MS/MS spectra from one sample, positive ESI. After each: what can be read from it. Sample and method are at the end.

{"title": 1, "selected_ion_mz": 118.0650, "mz": [76.933,78.981,89.039,91.055,92.058,96.996,103.052,115.055,118.066], "relInt": [7,6,10,100,11,21,11,14,15], "annotation": ["","","C7H5+","C7H7+","","","","","precursor"]}
Interpretation: The ion is C8H8N+. A better scan would help confirm this. (p = 0.96). Retention 2.0 min.

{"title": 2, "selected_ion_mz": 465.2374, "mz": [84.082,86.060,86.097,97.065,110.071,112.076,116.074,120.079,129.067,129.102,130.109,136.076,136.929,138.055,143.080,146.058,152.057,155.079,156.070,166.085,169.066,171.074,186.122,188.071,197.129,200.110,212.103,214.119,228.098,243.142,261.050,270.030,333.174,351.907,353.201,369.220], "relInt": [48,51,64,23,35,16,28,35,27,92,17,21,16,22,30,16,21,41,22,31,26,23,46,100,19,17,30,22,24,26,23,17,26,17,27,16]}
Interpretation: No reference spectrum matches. Formula: undetermined. Low-mass fragments fit 136.076 C8H10NO+, 110.071 C5H8N3+, 97.065 C6H9O+, 86.097 C5H12N+, 86.060 C4H8NO+. Possible markers: 136.076 (tyrosine immonium), 110.071 (histidine immonium), 86.097 (leucine or isoleucine immonium). Retention 2.0 min.

{"title": 3, "selected_ion_mz": 229.1188, "mz": [84.045,84.080,84.960,85.041,86.073,86.096,89.940,95.048,97.994,98.047,98.975,103.051,110.065,113.033,115.082,115.926,116.071,118.084,123.943,127.087,129.103,138.089,142.099,143.002,145.931,154.075,154.154,168.880,169.911,170.937,170.990,181.100,183.111,192.049,211.032,226.158], "relInt": [57,30,10,16,7,100,7,11,10,9,7,8,9,9,11,8,66,10,8,15,15,8,8,7,9,9,12,9,10,7,12,11,37,11,11,7], "annotation": ["C4H6NO+","C5H10N+","","","","C5H12N+","","C6H7O+","","","","C3H7N2O2+","","","","","C5H10NO2+","","","C6H11N2O+","C6H13N2O+","","","","","","","","","","","","","","",""]}
Interpretation: Ion C10H17N2O4+, likely [M+H]+ of C10H16N2O4; structure open. Class: Carboxylic acids and derivatives. (p = 0.77). Retention 2.1 min.
Ranked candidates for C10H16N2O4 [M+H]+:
- 0.10 Pyroglutamylvaline, CC(C)C(NC(=O)C1CCC(=O)N1)C(=O)O
- 0.90 something else

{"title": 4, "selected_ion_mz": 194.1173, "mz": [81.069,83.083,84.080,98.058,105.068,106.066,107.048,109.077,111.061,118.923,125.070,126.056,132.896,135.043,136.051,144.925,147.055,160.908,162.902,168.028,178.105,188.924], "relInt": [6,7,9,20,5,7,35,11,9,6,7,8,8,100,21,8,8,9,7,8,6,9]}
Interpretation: The ion is C11H16NO2+. Retention 2.1 min.

{"title": 5, "selected_ion_mz": 195.1134, "mz": [80.976,81.034,82.936,84.079,86.096,90.944,98.061,100.077,107.049,108.046,108.070,111.059,112.033,117.040,120.082,124.077,124.113,131.938,135.045,136.048,136.076,139.019,141.069,141.138,152.902,153.936,154.940,155.115,168.075,175.026,179.082,188.922,195.111], "relInt": [6,6,5,4,8,5,72,8,29,6,7,9,7,8,9,10,16,6,100,30,7,6,3,8,4,7,4,5,8,8,5,5,14], "annotation": ["","C5H5O+","","","C5H12N+","","C5H8NO+","","C7H7O+","","","","","","","","C8H14N+","","C8H7O2+","","C8H10NO+","","","","","","","","","","C9H11N2O2+","","precursor"]}
Interpretation: The ion is C10H15N2O2+. A better scan would help confirm this. (p = 0.96). Retention 2.1 min.

{"title": 6, "selected_ion_mz": 263.1404, "mz": [81.072,83.065,84.046,84.082,86.097,93.044,95.028,97.077,98.062,105.057,108.078,110.072,112.112,114.089,116.070,120.081,121.084,128.895,131.048,132.078,144.011,162.918,163.084,170.031,178.115,189.112,190.097,193.031,195.111,201.920,214.937,219.123,225.168,230.908,231.127,233.129], "relInt": [10,10,12,100,64,17,11,14,14,8,8,22,19,9,14,19,9,7,7,8,10,7,10,10,9,7,8,9,13,7,7,7,9,10,8,10], "annotation": ["","","","C5H10N+","C5H12N+","C5H5N2+","","C5H9N2+","","","","","C7H14N+","","C5H10NO2+","C8H10N+","","","","","","","","","","","","","","","","","","","","C13H17N2O2+"]}
Interpretation: Best ion formula, uncertain: C14H19N2O3+. A better scan would help confirm this. (p = 0.72). Retention 2.2 min.

{"title": 7, "selected_ion_mz": 488.2364, "mz": [84.080,86.062,86.097,87.062,129.102,137.014,137.060,143.119,158.988,160.062,168.059,171.076,195.075,205.084,206.083,218.045,231.116,232.128,240.136,301.113,318.127,319.132,342.185,355.708,375.170,390.127,406.685,408.148,441.189,458.248,459.205,462.151,470.266,472.233,482.991,485.897], "relInt": [40,64,48,13,40,27,15,25,11,12,12,67,12,20,17,12,20,15,27,14,100,26,12,12,14,12,13,13,16,11,12,13,13,13,11,13], "annotation": ["C5H10N+","","C5H12N+","","C6H13N2O+","","C8H9O2+","C7H15N2O+","","C7H6N5+","","C7H11N2O3+","","C10H11N3O2+•","C14H10N2+•","C11H8NO4+","","C9H18N3O4+","","C11H17N4O6+","C7H20N5O9+","","","","","C13H20N5O9+","","","","","","","","","",""]}
Interpretation: Best ion formula, uncertain: C20H34N5O9+. (p = 0.66). Retention 2.2 min.
Ranked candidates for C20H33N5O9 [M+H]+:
- 0.43 Ac-SDKP, CC(=O)NC(CO)C(=O)NC(CC(=O)O)C(=O)NC(CCCCN)C(=O)N1CCCC1C(=O)O
- 0.57 something else

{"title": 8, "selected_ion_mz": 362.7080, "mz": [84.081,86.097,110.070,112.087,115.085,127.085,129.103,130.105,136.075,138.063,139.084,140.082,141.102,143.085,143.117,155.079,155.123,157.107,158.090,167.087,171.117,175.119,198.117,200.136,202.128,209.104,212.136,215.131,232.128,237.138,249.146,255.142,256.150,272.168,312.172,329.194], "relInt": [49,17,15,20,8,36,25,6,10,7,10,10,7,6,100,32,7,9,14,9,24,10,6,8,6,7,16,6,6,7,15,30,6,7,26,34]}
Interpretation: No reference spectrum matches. Formula: undetermined. Low-mass fragments fit 143.085 C11H11+, 140.082 C6H10N3O+, 129.103 C6H13N2O+, 86.097 C5H12N+, 84.081 C5H10N+. Possible markers: 86.097 (leucine or isoleucine immonium), 84.081 (lysine or pipecolate immonium). Retention 2.2 min.

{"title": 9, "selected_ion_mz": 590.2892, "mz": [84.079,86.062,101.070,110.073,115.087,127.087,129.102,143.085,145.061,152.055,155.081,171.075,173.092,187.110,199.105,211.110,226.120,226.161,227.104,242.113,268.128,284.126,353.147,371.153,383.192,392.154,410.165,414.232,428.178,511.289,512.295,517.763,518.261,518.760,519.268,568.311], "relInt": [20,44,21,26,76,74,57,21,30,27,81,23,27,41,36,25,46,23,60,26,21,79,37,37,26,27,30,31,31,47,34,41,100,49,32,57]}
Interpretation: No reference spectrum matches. Formula: undetermined. Low-mass fragments fit 145.061 C5H9N2O3+, 143.085 C11H11+, 129.102 C6H13N2O+, 127.087 C6H11N2O+, 115.087 C5H11N2O+. Retention 2.3 min.

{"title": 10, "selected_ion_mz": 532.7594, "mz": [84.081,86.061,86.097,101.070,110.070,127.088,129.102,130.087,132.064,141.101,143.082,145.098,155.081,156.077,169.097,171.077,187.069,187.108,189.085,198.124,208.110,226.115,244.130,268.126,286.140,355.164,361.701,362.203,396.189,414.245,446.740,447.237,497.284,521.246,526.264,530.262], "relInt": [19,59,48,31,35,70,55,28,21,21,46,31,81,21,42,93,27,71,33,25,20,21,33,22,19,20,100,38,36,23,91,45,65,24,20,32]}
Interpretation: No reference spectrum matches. Formula: undetermined. Low-mass fragments fit 110.070 C5H8N3+, 101.070 C4H9N2O+, 86.061 C4H8NO+, 84.081 C5H10N+. Possible markers: 110.070 (histidine immonium), 84.081 (lysine or pipecolate immonium). Retention 2.3 min.

{"title": 11, "selected_ion_mz": 231.1707, "mz": [80.049,84.081,85.077,86.061,86.096,86.990,87.098,97.075,115.058,116.071,117.074,119.050,120.078,122.072,124.085,130.067,130.087,132.101,137.028,144.067,147.054,150.056,154.095,157.111,159.088,160.086,165.120,167.098,170.059,173.075,184.042,193.102,193.132,197.129,198.020,209.132], "relInt": [7,29,6,13,100,7,6,8,6,84,10,5,6,5,11,8,9,26,5,9,5,5,5,5,5,6,8,5,14,6,5,6,14,5,9,5], "annotation": ["C5H6N+","C5H10N+","C4H9N2+","","C5H12N+","","","C5H9N2+","","C5H10NO2+","","","","","","","","","","","","","","","","","","","","","","","","C10H17N2O2+","",""]}
Interpretation: Ion C11H23N2O3+, likely [M+H]+ of C11H22N2O3; structure open. Class: Carboxylic acids and derivatives. (p = 0.77). Retention 2.3 min.

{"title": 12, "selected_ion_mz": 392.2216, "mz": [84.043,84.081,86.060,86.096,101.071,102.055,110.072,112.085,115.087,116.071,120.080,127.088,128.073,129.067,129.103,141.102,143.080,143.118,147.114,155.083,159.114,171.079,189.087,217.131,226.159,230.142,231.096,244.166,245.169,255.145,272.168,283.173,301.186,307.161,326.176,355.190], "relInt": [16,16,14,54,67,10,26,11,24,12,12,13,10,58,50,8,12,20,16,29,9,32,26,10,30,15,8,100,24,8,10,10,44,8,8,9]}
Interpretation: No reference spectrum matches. Formula: undetermined. Low-mass fragments fit 129.103 C6H13N2O+, 120.080 C8H10N+, 116.071 C5H10NO2+, 115.087 C5H11N2O+, 102.055 C4H8NO2+, 101.071 C4H9N2O+, 86.096 C5H12N+, 86.060 C4H8NO+, 84.081 C5H10N+. Possible markers: 86.096 (leucine or isoleucine immonium), 84.081 (lysine or pipecolate immonium). Retention 2.3 min.

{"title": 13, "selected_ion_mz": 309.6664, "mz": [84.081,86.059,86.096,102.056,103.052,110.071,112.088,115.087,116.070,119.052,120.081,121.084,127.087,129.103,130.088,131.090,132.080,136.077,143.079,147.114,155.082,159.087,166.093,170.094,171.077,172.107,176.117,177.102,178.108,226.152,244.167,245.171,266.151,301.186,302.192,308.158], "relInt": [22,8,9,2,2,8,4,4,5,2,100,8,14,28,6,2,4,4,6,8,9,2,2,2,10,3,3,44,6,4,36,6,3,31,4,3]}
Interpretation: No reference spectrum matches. Formula: undetermined. Low-mass fragments fit 86.096 C5H12N+, 86.059 C4H8NO+, 84.081 C5H10N+. Possible markers: 84.081 (lysine or pipecolate immonium). Retention 2.3 min.

{"title": 14, "selected_ion_mz": 430.2294, "mz": [84.046,84.080,86.061,86.096,101.072,102.056,110.071,116.070,120.082,127.086,129.101,136.076,141.103,143.082,143.118,144.084,147.076,155.081,158.093,169.135,171.077,171.113,183.143,189.090,217.117,255.148,260.125,261.129,268.129,269.110,302.174,312.168,329.193,380.172,408.192,425.219], "relInt": [15,24,82,37,7,10,26,7,15,36,25,7,7,50,18,7,12,26,7,7,97,8,7,10,15,10,100,18,7,9,9,11,6,7,9,15], "annotation": ["","C5H10N+","C4H8NO+","C5H12N+","C4H9N2O+","","C5H8N3+","C5H10NO2+","","C6H11N2O+","C6H13N2O+","C8H10NO+","","C6H11N2O2+","C7H15N2O+","","C5H11N2O3+","C7H11N2O2+","C6H12N3O2+","","C7H11N2O3+","C8H15N2O2+","","","","C16H19N2O+","C10H18N3O5+","","C12H18N3O4+","C7H17N4O7+","","C15H24N2O5+•","","","",""]}
Interpretation: Best ion formula, uncertain: C18H32N5O7+. (p = 0.58). Retention 2.3 min.

{"title": 15, "selected_ion_mz": 428.2508, "mz": [84.082,86.060,86.097,110.070,113.073,116.071,117.074,120.081,127.087,129.102,130.053,130.108,141.101,143.083,147.076,155.080,157.096,171.078,173.092,174.096,181.100,183.114,183.147,201.125,203.102,204.108,211.145,213.124,215.140,217.115,221.130,229.155,255.139,256.168,260.128,425.205], "relInt": [11,13,17,9,7,46,6,12,14,62,7,6,8,7,6,9,34,13,100,11,6,6,9,8,31,6,7,9,9,12,5,18,5,8,5,5], "annotation": ["","C4H8NO+","C5H12N+","","","C5H10NO2+","","C8H10N+","C6H11N2O+","C6H13N2O+","","","","","C5H11N2O3+","","C7H13N2O2+","C10H9N3+•","C7H13N2O3+","","","","","","C8H15N2O4+","","C11H19N2O2+","C10H17N2O3+","C10H19N2O3+","","","C11H21N2O3+","","","",""]}
Interpretation: Ion C19H34N5O6+, likely [M+H]+ of C19H33N5O6; structure open. (p = 0.79). Retention 2.4 min.
Ranked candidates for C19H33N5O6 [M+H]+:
- 0.10 CC(C)C(NC(=O)CN)C(=O)NC(C(=O)NCC(=O)N1CCCC1C(=O)O)C(C)C (in silico)
- 0.90 something else

{"title": 16, "selected_ion_mz": 265.1548, "mz": [85.026,86.098,103.055,104.059,110.070,111.098,116.071,120.081,121.085,124.047,129.103,130.046,131.981,132.085,134.096,146.061,156.075,166.084,170.060,171.071,187.097,188.085,190.035,197.115,218.091,221.037], "relInt": [2,5,5,3,8,2,11,100,9,2,4,2,2,3,2,3,4,12,2,3,2,3,2,2,2,3], "annotation": ["","","C8H7+","","","","C5H10NO2+","C8H10N+","","","C6H13N2O+","","","","","","","","","","","","","","",""]}
Interpretation: Ion C14H21N2O3+, likely [M+H]+ of C14H20N2O3; structure open. A better scan would help confirm this. (p = 0.87). Retention 2.4 min.

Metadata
Acquired on: maXis
Preparation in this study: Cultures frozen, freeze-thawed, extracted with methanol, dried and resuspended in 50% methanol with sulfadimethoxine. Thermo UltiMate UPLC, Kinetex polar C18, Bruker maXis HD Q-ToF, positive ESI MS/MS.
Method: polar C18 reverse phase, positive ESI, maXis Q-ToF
Run type: medium control
Extract: methanol
Time: 72 h anaerobic incubation
Strain: Bacteroides fragilis CL03T12C07
Medium: fecal culture medium with bile salts
Title: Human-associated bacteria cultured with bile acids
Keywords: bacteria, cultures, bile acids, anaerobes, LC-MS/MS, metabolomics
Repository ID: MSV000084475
